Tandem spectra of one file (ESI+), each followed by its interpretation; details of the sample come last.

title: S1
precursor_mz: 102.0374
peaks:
102.0371;100(C4H8NS+ (precursor))  74.0059;69(C2H4NS+ loss of C2H4)  88.0213;8(C3H6NS+ loss of CH2)
//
Likely formula C4H7NS ([M+H]+, ion C4H8NS+). (p = 0.80). RT 2.6 min.
Possible structures for C4H7NS [M+H]+ (probability): 0.14 4-Methyl-3-thiazoline, CC1=NCSC1; 0.86 none of these

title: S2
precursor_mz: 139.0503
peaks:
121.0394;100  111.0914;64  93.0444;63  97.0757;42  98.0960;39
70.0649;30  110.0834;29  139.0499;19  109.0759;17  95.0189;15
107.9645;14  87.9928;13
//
Likely formula C6H6N2O2 ([M+H]+, ion C6H7N2O2+). RT 16.0 min.

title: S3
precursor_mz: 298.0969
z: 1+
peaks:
136.0614;100(C5H6N5+)  112.8955;10  298.0952;7(C11H16N5O3S+ (precursor))  148.8155;6  96.9214;6
288.6872;5  201.8819;5  148.8250;5  86.0346;5  90.0633;5
289.1640;5  84.9440;4
//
Likely formula C11H15N5O3S ([M+H]+, ion C11H16N5O3S+). (p = 0.86). RT 1.8 min.
Possible structures for C11H15N5O3S [M+H]+ (probability): 0.35 5'-methylthioadenosine, CSCC1OC(n2cnc3c(N)ncnc32)C(O)C1O; 0.65 none of these

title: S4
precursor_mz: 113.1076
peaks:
96.0807;100(C6H10N+ loss of NH3)  70.0651;61(C4H8N+ loss of C2H5N)  113.1072;54(C6H13N2+ (precursor))  81.0571;13  80.0493;8
76.0792;7
//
Likely formula C6H12N2 ([M+H]+, ion C6H13N2+). (p = 0.89). RT 15.8 min.

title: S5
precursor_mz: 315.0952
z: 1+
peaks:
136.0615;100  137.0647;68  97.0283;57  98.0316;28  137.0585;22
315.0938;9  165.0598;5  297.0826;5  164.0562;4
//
By mass alone: 136.0615 C5H6N5+, 97.0283 C5H5O2+. RT 1.6 min.

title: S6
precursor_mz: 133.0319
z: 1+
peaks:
87.0261;100(C4H7S+ loss of CH2O2)  133.0314;31(C5H9O2S+ (precursor))  85.0103;14(C4H5S+ loss of CH4O2)  85.0281;9(C4H5O2+ loss of CH4S)  72.0027;9
105.0947;7  105.0367;6(C4H9OS+ loss of CO)  106.0630;5  89.9776;5
//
Likely formula C5H8O2S ([M+H]+, ion C5H9O2S+). (p = 0.84). RT 2.3 min.
Possible structures for C5H8O2S [M+H]+ (probability): 0.10 3-methylsulfanyloxolan-2-one, CSC1CCOC1=O; 0.90 none of these

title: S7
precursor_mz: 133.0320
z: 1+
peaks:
87.0262;100(C4H7S+ loss of CH2O2)  133.0314;41(C5H9O2S+ (precursor))  72.0026;12  85.0281;12(C4H5O2+ loss of CH4S)  85.0104;10(C4H5S+ loss of CH4O2)
105.0001;9(C3H5O2S+ loss of C2H4)  77.0054;8(C2H5OS+ loss of C3H4O)  70.9949;5(C3H3S+ loss of C2H6O2)  75.0263;5(C3H7S+ loss of C2H2O2)  74.9898;5(C2H3OS+ loss of C3H6O)
77.9235;5  105.0366;5(C4H9OS+ loss of CO)  110.9343;4  87.8787;4
//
Likely formula C5H8O2S ([M+H]+, ion C5H9O2S+). (p = 0.85). RT 1.8 min.
Possible structures for C5H8O2S [M+H]+ (probability): 0.31 3-methylsulfanyloxolan-2-one, CSC1CCOC1=O; 0.69 none of these

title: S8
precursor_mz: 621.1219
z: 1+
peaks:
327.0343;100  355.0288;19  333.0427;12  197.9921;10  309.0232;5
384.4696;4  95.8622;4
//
Formula candidates: C29H26NaO14+, score 0.69. The first would be C29H26O14 as [M+Na]+. If C29H26NaO14+: fragments: 355.0288 C14H11O11+, 333.0427 C10H14NaO11+, 327.0343 C13H11O10+, 309.0232 C13H9O9+. RT 1.6 min.

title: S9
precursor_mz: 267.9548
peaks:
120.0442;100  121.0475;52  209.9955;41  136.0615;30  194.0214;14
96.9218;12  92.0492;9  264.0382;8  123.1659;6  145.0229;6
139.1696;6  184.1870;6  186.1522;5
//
Not annotated. RT 1.7 min.

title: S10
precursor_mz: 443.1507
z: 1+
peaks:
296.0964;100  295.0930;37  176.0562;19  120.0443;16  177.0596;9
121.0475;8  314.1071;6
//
Ion formula C19H20N7O6+; adduct and structure open. The selected precursor is its M+1 isotope peak. RT 6.6 min.

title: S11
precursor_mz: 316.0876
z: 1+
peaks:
136.0615;100(C5H6N5+)  97.0284;36(C5H5O2+)  137.0648;8  164.0563;6(C6H6N5O+)
//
Tentatively Nc1ncnc2c1ncn2C1OC(CSCF)C(O)C1O (C11H14FN5O3S, [M+H]+). (p = 0.66). RT 1.6 min.
Possible structures for C11H14FN5O3S [M+H]+ (probability): 0.66 Nc1ncnc2c1ncn2C1OC(CSCF)C(O)C1O; 0.34 none of these

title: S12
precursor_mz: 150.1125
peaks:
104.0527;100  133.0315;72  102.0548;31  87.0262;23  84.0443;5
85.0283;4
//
Likely formula C6H15NO3 ([M+H]+, ion C6H16NO3+). Much of the strong signal is not assigned to this ion. RT 1.7 min.

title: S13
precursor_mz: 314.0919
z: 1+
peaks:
136.0615;100(C5H6N5+ protonated adenine)  97.0284;32(C5H5O2+)  112.8954;11  314.0916;7(C11H16N5O4S+ (precursor))  164.0564;5(C6H6N5O+)
//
Likely 5'-Deoxy-5'-(methylsulfinyl)adenosine, C[S+]([O-])CC1OC(n2cnc3c(N)ncnc32)C(O)C1O (C11H15N5O4S, [M+H]+). Likely class: 5'-deoxyribonucleosides. (p = 0.71). RT 1.8 min.
Possible structures for C11H15N5O4S [M+H]+ (probability): 0.71 5'-Deoxy-5'-(methylsulfinyl)adenosine, C[S+]([O-])CC1OC(n2cnc3c(N)ncnc32)C(O)C1O; 0.29 none of these

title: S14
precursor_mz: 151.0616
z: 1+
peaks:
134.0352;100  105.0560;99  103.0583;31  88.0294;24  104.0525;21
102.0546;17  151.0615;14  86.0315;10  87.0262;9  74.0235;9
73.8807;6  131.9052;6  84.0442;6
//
Ion formula C5H12NO2S+; adduct and structure open. The selected precursor is its M+1 isotope peak. RT 1.8 min.

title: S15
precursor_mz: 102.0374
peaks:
102.0370;100(C4H8NS+ (precursor))  74.0058;77(C2H4NS+ loss of C2H4)  88.0213;15(C3H6NS+ loss of CH2)
//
Likely formula C4H7NS ([M+H]+, ion C4H8NS+). (p = 0.87). RT 1.8 min.

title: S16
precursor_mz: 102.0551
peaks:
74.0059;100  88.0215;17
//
Ion formula probably C4H8NO2+. Possibly formed in the source. RT 2.6 min.

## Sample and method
Instrument: Thermo Fusion
Run details: method: positive ion mode; run type: standard; material: metabolite standards
Study: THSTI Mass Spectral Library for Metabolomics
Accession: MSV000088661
